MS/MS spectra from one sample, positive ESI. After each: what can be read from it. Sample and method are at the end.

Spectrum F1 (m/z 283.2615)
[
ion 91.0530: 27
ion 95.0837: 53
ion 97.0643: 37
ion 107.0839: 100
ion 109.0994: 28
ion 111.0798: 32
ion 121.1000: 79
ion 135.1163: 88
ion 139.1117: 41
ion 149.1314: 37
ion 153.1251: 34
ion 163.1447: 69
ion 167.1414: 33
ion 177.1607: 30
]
Ion C18H35O2+, likely [M+H]+ of C18H34O2; structure open. Estimated probability 0.90. It comes off at 563 s.
Fragment ions: 91.0530 = C7H7+ | 97.0643 = C6H9O+ | 107.0839 = C8H11+ | 109.0994 = C8H13+ | 111.0798 = C7H11O+ | 121.1000 = C9H13+ | 135.1163 = C10H15+ | 139.1117 = C9H15O+ | 149.1314 = C11H17+ | 167.1414 = C11H19O+

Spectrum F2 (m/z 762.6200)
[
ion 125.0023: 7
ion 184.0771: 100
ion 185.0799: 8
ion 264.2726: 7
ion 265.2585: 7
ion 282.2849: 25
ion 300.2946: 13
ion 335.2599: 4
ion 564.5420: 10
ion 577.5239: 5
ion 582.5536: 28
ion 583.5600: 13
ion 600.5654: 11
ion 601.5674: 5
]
Mass differences fit C6H10O5 to 600.5654, C6H12O6 to 582.5536. It comes off at 684 s.

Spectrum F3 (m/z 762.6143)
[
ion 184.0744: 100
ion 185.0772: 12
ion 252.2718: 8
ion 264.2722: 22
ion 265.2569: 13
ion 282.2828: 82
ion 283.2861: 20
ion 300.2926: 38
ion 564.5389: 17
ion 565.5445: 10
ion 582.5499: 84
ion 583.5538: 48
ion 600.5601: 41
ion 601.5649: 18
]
Mass differences fit C6H10O5 to 600.5601, C6H12O6 to 582.5499. It comes off at 685 s.

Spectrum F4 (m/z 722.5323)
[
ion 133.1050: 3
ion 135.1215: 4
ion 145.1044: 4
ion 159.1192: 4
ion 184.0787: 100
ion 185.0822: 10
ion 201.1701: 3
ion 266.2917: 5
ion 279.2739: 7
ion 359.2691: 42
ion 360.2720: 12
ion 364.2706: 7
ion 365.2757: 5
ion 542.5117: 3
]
Tentative composition C38H77NO9P+. Some main peaks are unassigned, so the spectrum may be mixed. It comes off at 705 s.

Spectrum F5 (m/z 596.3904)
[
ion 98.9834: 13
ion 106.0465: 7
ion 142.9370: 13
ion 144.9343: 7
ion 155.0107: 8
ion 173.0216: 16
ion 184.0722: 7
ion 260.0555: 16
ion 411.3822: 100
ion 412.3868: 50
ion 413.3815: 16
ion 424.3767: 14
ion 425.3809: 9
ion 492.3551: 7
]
Probably LPS 23:0, C29H58NO9P, as [M+H]+. Estimated probability 0.81. It comes off at 537 s.
Fragment ions: 98.9834 = H4O4P+ | 155.0107 = C3H8O5P+ | 411.3822 = C26H51O3+ | 424.3767 = C26H50NO3+

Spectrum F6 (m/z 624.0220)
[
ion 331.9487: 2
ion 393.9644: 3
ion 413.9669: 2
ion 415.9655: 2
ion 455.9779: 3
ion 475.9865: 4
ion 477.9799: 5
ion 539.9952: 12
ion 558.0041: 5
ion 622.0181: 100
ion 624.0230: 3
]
Reads as inorganic or metal-containing ion. A better scan would help confirm this. Estimated probability 0.66. It comes off at 586 s.

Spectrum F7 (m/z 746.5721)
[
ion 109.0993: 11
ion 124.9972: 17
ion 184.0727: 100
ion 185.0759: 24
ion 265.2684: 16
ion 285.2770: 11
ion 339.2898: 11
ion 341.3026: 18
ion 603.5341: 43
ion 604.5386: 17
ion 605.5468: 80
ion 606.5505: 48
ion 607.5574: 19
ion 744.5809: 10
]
Tentative composition C41H81NO8P+. Estimated probability 0.76. It comes off at 500 s.
Fragment ions: 285.2770 = C18H37O2+ | 341.3026 = C21H41O3+ | 603.5341 = C39H71O4+ | 605.5468 = C39H73O4+

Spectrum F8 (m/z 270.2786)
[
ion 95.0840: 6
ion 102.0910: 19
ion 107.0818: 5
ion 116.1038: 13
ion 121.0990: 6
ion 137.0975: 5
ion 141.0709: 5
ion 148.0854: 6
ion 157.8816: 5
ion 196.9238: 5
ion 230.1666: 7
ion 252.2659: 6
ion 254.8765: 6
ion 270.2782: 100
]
Tentative composition C17H36NO+. It comes off at 506 s.

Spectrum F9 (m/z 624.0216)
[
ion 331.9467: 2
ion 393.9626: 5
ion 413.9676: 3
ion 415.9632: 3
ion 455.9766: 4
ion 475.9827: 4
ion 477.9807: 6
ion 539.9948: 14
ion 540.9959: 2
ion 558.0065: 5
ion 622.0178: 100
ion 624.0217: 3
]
Reads as inorganic or metal-containing ion. Estimated probability 0.80. It comes off at 697 s.

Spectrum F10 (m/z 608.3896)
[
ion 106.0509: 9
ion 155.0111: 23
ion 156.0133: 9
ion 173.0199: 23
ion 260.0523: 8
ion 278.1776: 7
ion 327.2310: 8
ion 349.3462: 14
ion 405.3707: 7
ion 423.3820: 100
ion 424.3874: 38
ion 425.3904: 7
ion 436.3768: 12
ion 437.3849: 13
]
Tentatively the lipid LPS 24:1 (C30H58NO9P, [M+H]+). Estimated probability 0.65. It comes off at 514 s.
Fragment ions: 173.0199 = C3H10O6P+ | 327.2310 = C22H31O2+ | 349.3462 = C24H45O+ | 405.3707 = C27H49O2+ | 423.3820 = C27H51O3+ | 436.3768 = C27H50NO3+

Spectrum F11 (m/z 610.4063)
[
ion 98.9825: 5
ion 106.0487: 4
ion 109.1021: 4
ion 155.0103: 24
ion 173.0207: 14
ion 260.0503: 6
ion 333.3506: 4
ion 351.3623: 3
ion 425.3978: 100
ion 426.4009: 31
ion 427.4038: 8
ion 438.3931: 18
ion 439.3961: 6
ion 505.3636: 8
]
Probably LPS 24:0, C30H60NO9P, as [M+H]+. Estimated probability 0.82. It comes off at 567 s.
Fragment ions: 98.9825 = H4O4P+ | 155.0103 = C3H8O5P+ | 173.0207 = C3H10O6P+ | 425.3978 = C27H53O3+ | 438.3931 = C27H52NO3+ | 505.3636 = C27H54O6P+

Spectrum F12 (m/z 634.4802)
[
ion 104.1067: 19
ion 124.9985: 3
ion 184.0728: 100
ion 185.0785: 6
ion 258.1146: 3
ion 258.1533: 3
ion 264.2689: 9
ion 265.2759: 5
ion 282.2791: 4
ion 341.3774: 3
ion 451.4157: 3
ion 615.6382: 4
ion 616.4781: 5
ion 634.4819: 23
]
Tentatively the lipid LPC 26:1 (C34H68NO7P, [M+H]+). Estimated probability 0.50. It comes off at 593 s.
Fragment ions: 104.1067 = C5H14NO+ | 264.2689 = C18H34N+ | 634.4819 = C34H69NO7P+ precursor

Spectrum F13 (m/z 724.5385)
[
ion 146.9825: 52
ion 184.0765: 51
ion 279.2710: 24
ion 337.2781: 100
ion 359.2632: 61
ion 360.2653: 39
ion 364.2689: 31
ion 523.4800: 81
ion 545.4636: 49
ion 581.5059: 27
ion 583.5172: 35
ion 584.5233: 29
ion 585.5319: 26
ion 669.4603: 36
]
Mass differences fit C2H8NO4P to 583.5172. It comes off at 719 s.

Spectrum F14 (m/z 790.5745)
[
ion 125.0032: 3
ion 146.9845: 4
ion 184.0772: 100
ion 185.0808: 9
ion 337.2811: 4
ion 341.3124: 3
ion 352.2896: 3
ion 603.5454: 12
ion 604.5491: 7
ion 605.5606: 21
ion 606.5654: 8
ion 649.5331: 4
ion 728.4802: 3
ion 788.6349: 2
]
Tentative composition C46H81NO7P+. A better scan would help confirm this. It comes off at 716 s.

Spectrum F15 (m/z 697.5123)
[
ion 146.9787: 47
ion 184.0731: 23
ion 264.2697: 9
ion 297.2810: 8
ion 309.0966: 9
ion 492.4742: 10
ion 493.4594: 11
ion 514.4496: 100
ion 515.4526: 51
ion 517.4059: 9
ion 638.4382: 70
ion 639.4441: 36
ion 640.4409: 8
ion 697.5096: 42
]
Mass differences fit C3H9N to 638.4382. It comes off at 590 s.

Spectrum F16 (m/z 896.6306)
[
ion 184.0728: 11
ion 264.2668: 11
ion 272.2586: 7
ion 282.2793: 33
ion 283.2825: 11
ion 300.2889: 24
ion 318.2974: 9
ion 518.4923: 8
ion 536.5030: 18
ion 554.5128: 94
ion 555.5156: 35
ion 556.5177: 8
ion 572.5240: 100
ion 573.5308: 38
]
Tentative composition C50H91NO10P+. A better scan would help confirm this. Estimated probability 0.69. It comes off at 592 s.
Fragment ions: 264.2668 = C18H34N+ | 272.2586 = C16H34NO2+ | 282.2793 = C18H36NO+ | 300.2889 = C18H38NO2+ | 318.2974 = C18H40NO3+ | 518.4923 = C34H64NO2+ | 536.5030 = C34H66NO3+ | 554.5128 = C34H68NO4+ | 572.5240 = C34H70NO5+

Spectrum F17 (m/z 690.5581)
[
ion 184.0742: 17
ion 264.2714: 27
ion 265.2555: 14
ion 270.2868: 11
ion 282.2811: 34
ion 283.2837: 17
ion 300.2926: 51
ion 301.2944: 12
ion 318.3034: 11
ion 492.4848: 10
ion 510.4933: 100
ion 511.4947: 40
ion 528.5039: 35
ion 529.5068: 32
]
Mass differences fit C6H10O5 to 528.5039, C6H12O6 to 510.4933. It comes off at 597 s.

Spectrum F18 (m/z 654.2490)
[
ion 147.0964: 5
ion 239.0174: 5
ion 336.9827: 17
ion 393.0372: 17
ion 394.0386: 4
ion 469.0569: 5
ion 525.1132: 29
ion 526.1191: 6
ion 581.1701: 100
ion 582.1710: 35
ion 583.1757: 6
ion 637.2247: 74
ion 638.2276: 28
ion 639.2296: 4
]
Tentative formulas, best first: C30H44N3O9S2+, score 0.19. Mass differences fit NH3 to 637.2247. It comes off at 580 s.

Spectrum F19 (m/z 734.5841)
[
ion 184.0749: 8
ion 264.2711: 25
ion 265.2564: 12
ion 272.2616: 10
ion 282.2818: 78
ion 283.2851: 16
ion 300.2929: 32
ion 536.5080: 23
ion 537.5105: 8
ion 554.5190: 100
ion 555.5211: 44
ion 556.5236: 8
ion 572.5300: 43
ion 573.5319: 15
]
Mass differences fit C6H10O5 to 572.5300, C6H12O6 to 554.5190. It comes off at 632 s.

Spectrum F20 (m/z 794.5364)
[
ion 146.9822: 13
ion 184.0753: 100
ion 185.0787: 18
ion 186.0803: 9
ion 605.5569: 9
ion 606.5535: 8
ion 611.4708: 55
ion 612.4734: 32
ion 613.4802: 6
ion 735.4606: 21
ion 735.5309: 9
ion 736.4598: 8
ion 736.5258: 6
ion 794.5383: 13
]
Tentatively the lipid PC 36:6;O (C44H76NO9P, [M+H]+). A better scan would help confirm this. Estimated probability 0.69. It comes off at 614 s.
Fragment ions: 146.9822 = C4H4O4P+ | 735.4606 = C41H68O9P+ loss of C3H9N | 735.5309 = C43H76O7P+ loss of CHNO2 | 736.5258 = C42H75NO7P+ loss of C2H2O2 | 794.5383 = C44H77NO9P+ precursor

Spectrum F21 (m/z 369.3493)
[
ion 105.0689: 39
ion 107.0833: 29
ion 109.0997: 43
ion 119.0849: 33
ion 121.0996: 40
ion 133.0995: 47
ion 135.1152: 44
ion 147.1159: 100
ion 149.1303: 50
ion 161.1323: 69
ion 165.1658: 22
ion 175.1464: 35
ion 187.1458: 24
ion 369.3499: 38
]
Tentatively 5beta-cholestane-3alpha,7alpha-diol, CC(C)CCCC(C)C1CCC2C3C(O)CC4CC(O)CCC4(C)C3CCC12C or a related isomer (C27H48O2, [M+H-2H2O]+). Estimated probability 0.51. It comes off at 539 s.
Fragment ions: 105.0689 = C8H9+ | 109.0997 = C8H13+ | 119.0849 = C9H11+ | 121.0996 = C9H13+ | 133.0995 = C10H13+ | 135.1152 = C10H15+ | 147.1159 = C11H15+ | 161.1323 = C12H17+ | 175.1464 = C13H19+ | 187.1458 = C14H19+ | 369.3499 = C27H45+ precursor
Possible structures for C27H48O2 [M+H-2H2O]+ (probability): 5-beta-cholestan-3-beta,6-beta-diol, CC(C)CCCC(C)C1CCC2C3CC(O)C4CC(O)CCC4(C)C3CCC12C 0.13 | CC(C)CCCC(C)C1CCC2C3CCC4CC(O)CC(O)C4(C)C3CCC12C 0.06 | 5beta-cholestane-3alpha,7alpha-diol, CC(C)CCCC(C)C1CCC2C3C(O)CC4CC(O)CCC4(C)C3CCC12C 0.05 | 5alpha-Hydroxycholesterol, CC(C)CCCC(C)C1CCC2C3CCC4(O)CC(O)CCC4(C)C3CCC12C 0.05 | other 0.71

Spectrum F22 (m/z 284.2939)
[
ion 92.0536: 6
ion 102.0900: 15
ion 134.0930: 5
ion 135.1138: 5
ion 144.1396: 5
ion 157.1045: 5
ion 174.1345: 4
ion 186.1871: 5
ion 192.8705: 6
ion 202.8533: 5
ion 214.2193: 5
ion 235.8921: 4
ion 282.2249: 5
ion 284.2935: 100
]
The ion is C18H38NO+. It comes off at 552 s.

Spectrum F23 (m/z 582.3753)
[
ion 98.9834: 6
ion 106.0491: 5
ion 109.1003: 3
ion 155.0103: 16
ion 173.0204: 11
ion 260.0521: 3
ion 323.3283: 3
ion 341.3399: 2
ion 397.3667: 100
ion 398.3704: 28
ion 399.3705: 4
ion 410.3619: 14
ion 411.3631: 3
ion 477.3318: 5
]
Tentatively the lipid LPS 22:0 (C28H56NO9P, [M+H]+). Estimated probability 0.68. It comes off at 506 s.
Fragment ions: 98.9834 = H4O4P+ | 106.0491 = C3H8NO3+ | 155.0103 = C3H8O5P+ | 173.0204 = C3H10O6P+ | 397.3667 = C25H49O3+ | 410.3619 = C25H48NO3+ | 477.3318 = C25H50O6P+

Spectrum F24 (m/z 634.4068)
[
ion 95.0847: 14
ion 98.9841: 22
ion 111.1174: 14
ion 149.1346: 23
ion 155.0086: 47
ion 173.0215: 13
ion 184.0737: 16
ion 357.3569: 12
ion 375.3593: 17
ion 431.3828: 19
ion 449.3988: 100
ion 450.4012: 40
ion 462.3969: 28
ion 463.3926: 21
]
Probably LPS 26:2, C32H60NO9P, as [M+H]+. Estimated probability 0.81. It comes off at 532 s.
Fragment ions: 95.0847 = C7H11+ | 98.9841 = H4O4P+ | 111.1174 = C8H15+ | 155.0086 = C3H8O5P+ | 375.3593 = C26H47O+ | 431.3828 = C29H51O2+ | 449.3988 = C29H53O3+

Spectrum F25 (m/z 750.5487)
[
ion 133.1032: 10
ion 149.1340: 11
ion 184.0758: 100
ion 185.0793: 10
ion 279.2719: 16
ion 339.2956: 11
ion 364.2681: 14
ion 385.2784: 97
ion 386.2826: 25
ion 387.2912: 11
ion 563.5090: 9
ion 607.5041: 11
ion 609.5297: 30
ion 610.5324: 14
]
Mass differences fit C2H8NO4P to 609.5297. It comes off at 737 s.

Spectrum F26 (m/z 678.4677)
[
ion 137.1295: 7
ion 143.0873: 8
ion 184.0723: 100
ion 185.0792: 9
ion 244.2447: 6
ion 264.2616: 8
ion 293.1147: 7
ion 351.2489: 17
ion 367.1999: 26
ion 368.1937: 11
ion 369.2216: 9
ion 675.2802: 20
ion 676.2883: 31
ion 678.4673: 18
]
Tentative composition C35H69NO9P+. Estimated probability 0.52. It comes off at 512 s.
Fragment ions: 185.0792 = C9H13O4+ | 351.2489 = C21H35O4+ | 367.1999 = C20H32O4P+ | 369.2216 = C27H29O+ | 678.4673 = C35H69NO9P+ precursor

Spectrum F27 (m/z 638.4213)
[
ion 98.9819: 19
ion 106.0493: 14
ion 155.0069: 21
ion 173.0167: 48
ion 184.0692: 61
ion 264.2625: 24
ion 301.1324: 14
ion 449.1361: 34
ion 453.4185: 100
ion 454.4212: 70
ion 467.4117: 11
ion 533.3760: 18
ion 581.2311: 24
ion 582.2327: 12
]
By mass alone: 106.0493 C3H8NO3+. It comes off at 639 s.

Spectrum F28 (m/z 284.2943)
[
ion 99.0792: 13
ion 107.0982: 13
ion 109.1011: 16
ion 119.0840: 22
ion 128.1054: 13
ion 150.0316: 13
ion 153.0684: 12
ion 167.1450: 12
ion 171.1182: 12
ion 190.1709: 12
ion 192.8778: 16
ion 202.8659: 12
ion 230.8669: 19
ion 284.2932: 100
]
Tentative composition C18H38NO+. Some main peaks are unassigned, so the spectrum may be mixed. It comes off at 537 s.

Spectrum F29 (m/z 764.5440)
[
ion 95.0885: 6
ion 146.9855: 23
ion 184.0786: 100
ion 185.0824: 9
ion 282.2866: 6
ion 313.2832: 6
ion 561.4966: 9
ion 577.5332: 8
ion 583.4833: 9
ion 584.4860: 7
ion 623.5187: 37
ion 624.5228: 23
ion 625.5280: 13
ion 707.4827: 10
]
Tentative composition C40H79NO10P+. A better scan would help confirm this. Estimated probability 0.74. It comes off at 712 s.
Fragment ions: 561.4966 = C33H70O4P+ | 583.4833 = C35H68O4P+ | 584.4860 = C34H66NO6+ | 623.5187 = C38H71O6+ | 625.5280 = C38H74O4P+ | 707.4827 = C37H72O10P+ loss of C3H7N

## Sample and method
Species: Homo sapiens
Acquired on: maXis
This injection: method: organic extract, maXis; material: gastrointestinal mucosal biopsy or stool
Dataset: Human dataset
Keywords: Human, Gastrointestinal tract
